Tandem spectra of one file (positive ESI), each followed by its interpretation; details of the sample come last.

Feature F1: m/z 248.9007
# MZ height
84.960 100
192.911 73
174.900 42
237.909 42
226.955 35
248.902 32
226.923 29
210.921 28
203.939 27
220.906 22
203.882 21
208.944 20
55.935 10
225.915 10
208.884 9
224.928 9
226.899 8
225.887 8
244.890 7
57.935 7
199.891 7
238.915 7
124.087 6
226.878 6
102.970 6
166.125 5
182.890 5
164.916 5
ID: Likely inorganic or metal-containing ion. RT 719 s.

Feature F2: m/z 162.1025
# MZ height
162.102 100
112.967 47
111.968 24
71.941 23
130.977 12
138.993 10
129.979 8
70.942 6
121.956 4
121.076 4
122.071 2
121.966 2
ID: Likely inorganic or metal-containing ion. RT 708 s.

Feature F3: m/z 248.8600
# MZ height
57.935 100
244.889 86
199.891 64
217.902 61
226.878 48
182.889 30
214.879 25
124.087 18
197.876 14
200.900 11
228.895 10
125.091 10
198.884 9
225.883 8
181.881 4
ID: Likely inorganic or metal-containing ion. RT 712 s.

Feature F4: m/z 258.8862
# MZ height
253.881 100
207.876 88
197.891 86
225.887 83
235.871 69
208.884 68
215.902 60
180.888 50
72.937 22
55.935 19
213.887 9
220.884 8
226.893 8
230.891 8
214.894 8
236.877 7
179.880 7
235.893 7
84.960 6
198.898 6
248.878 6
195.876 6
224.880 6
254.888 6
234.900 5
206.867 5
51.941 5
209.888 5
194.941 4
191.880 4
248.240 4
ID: Likely inorganic or metal-containing ion. RT 718 s.

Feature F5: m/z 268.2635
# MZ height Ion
268.264 100 C17H34NO+ (precursor)
226.253 46 C15H32N+ (C2H2O lost)
69.070 39 C5H9+ (C12H25NO lost)
83.086 29 C6H11+ (C11H23NO lost)
60.045 18 C2H6NO+
57.070 18 C4H9+
71.086 17 C5H11+ (C12H23NO lost)
97.101 14 C7H13+ (C10H21NO lost)
111.117 13 C8H15+ (C9H19NO lost)
55.055 12 C4H7+
125.133 7 C9H17+ (C8H17NO lost)
85.101 5 C6H13+ (C11H21NO lost)
244.982 4
262.878 3
81.070 3 C6H9+ (C11H25NO lost)
227.256 3
220.884 2
95.086 2 C7H11+ (C10H23NO lost)
228.878 2
202.877 2
161.094 2
221.884 2
59.931 2
ID: C17H34NO+; most likely C17H33NO as [M+H]+. No structure assigned. RT 709 s.
Ranked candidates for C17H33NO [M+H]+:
- N-[(E)-pentadec-2-enyl]acetamide, CCCCCCCCCCCCC=CCNC(C)=O (26%)
- not listed (74%)

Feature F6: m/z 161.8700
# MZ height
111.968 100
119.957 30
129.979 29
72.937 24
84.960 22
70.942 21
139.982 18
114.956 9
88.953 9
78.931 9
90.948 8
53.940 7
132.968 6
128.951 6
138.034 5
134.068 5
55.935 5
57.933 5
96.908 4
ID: Likely inorganic or metal-containing ion. RT 735 s.

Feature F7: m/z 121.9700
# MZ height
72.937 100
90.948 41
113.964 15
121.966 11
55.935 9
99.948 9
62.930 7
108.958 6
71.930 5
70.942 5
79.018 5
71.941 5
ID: Likely inorganic or metal-containing ion. RT 724 s.

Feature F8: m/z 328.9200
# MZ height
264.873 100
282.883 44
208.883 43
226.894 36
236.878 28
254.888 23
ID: Likely inorganic or metal-containing ion. RT 721 s.

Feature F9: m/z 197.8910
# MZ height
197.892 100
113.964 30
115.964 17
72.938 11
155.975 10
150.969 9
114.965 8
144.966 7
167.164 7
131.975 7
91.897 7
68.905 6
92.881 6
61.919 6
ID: Likely inorganic or metal-containing ion. RT 737 s.

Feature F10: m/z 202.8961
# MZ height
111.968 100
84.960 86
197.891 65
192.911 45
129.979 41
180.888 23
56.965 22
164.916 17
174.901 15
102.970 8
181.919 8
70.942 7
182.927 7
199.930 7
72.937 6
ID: Likely inorganic or metal-containing ion. RT 725 s.

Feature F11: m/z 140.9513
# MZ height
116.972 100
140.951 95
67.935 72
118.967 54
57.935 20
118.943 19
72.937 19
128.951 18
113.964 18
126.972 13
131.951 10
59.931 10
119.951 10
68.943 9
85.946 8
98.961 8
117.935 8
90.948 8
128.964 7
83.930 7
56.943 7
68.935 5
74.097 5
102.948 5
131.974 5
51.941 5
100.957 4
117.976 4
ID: Likely inorganic or metal-containing ion. RT 717 s.

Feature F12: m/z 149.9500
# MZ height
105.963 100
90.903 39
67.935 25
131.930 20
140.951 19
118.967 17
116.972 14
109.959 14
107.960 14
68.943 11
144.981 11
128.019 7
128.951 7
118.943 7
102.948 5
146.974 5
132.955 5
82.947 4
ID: Likely inorganic or metal-containing ion. RT 713 s.

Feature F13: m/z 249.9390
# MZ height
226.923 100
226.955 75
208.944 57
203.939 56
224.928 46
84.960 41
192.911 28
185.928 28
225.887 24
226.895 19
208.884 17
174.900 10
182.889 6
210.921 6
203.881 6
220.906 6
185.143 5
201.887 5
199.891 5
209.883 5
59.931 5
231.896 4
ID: Likely inorganic or metal-containing ion. RT 733 s.

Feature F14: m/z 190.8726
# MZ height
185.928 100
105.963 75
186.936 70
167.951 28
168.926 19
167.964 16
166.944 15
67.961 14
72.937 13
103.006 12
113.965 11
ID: Likely inorganic or metal-containing ion. RT 719 s.

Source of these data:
Instrument: Q Exactive
Study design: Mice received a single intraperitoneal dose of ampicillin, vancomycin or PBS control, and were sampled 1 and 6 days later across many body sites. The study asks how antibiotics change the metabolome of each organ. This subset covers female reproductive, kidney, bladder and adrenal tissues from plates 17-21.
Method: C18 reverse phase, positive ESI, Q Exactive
Run type: blank
Data set: ABX 3D Mouse Plates 17-21
Repository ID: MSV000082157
